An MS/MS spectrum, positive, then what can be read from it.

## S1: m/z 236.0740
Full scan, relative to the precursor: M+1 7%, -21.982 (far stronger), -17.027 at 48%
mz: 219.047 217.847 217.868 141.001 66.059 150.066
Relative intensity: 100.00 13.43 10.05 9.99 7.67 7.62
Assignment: [M+NH4]+ of C12H10O2S; probably Diphenylsulfone, O=S(=O)(c1ccccc1)c1ccccc1 or a near isomer. tR 13 s. CE 30.
Candidates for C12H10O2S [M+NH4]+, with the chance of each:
Diphenylsulfone, O=S(=O)(c1ccccc1)c1ccccc1 (0.41)
none of these (0.59)
Fragment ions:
m/z 141.001 C6H5O2S+
m/z 219.047 C12H11O2S+

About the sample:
Sample origin: Arabidopsis thaliana
MS platform: Thermo Q Exactive HF hybrid Orbitrap
Sample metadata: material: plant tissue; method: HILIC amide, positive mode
Data set: Arabidopsis Nit1 knockout metabolomics
Repository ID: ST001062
